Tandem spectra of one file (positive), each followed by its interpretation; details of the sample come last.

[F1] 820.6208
184.0735 : 15 C5H15NO4P+
762.5970 : 100 C46H83O6P+•
820.6302 : 38 C48H87NO7P+ (precursor)
Probably PC O-40:6, C48H86NO7P, as [M+H]+. Estimated probability 0.81. Retention 437 s.

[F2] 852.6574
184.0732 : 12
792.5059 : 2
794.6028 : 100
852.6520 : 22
A weak lead: PC O-42:5, C50H92NO7P, [M+H]+. What was isolated is the M+2 isotope of that ion. Estimated probability 0.54. Retention 440 s.

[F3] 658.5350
129.0543 : 1
133.0991 : 2
135.1186 : 1
147.1160 : 2
175.1494 : 2
177.1694 : 1
189.1675 : 1
199.1491 : 2
201.1623 : 1
203.1808 : 4 C15H23+
223.0497 : 2
245.2287 : 1
263.2378 : 3
267.2127 : 2
269.2249 : 9 C20H29+
279.1194 : 3
285.2235 : 3
287.2375 : 14 C20H31O+
336.1984 : 2
337.2724 : 84 C21H37O3+
339.2887 : 14 C21H39O3+
359.2576 : 2
361.2727 : 12 C23H37O3+
549.4701 : 2
593.3806 : 3
623.5004 : 48 C41H67O4+ loss of H2O + NH3
641.5125 : 50 C41H69O5+ loss of NH3
658.5381 : 100 C41H72NO5+ (precursor)
Ion formula probably C41H72NO5+. Retention 441 s.

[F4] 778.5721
184.0740 : 1
294.3152 : 1
307.3004 : 1
361.2750 : 6 C23H37O3+
387.2891 : 36 C25H39O3+
389.3036 : 2 C25H41O3+
390.2758 : 1
392.2925 : 15
418.3069 : 4 C22H45NO4P+
466.3296 : 1
484.2817 : 1
510.2959 : 3 C27H45NO6P+
579.5307 : 2
637.5544 : 17
720.5740 : 3
760.5592 : 2 C45H79NO6P+ loss of H2O
776.0746 : 1
778.5735 : 100 C45H81NO7P+ (precursor)
A weak lead: PE O-40:6, C45H80NO7P, [M+H]+. Estimated probability 0.55. Retention 446 s.

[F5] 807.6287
184.0720 : 2
624.5667 : 14
748.5580 : 24 C42H80NNaO6P+ loss of C3H9N
807.6312 : 100 C45H89N2NaO6P+ (precursor)
A weak lead: SM 40:2;O2, C45H89N2O6P, [M+Na]+. This scan alone may not settle the call. Estimated probability 0.64. Retention 447 s.

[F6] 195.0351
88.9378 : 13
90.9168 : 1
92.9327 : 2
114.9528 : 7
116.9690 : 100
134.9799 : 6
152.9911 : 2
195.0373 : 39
Likely inorganic or metal-containing ion. Estimated probability 0.80. Retention 451 s.

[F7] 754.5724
294.3152 : 1
307.2985 : 2 C21H39O+
337.2732 : 1
362.2774 : 1
363.2889 : 37 C23H39O3+
364.2617 : 1
391.3199 : 2 C25H43O3+
392.2919 : 18 C20H43NO4P+
418.3047 : 1
466.3271 : 1
486.2990 : 3 C25H45NO6P+
613.5542 : 17 C41H73O3+ loss of C2H8NO4P
736.5605 : 1
754.5714 : 100 C43H81NO7P+ (precursor)
A weak lead: PE O-38:4, C43H80NO7P, [M+H]+. Estimated probability 0.60. Retention 456 s.

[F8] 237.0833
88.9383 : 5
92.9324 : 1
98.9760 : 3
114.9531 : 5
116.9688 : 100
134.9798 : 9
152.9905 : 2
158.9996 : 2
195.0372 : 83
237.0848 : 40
Reads as calcium adduct ion (CaC8H21O3S+). Estimated probability 0.93. Retention 457 s.

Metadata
Species: Homo sapiens
Clinical group: bipolar disorder (type I)
Method: positive mode QTOF
Material: fasted plasma
Study: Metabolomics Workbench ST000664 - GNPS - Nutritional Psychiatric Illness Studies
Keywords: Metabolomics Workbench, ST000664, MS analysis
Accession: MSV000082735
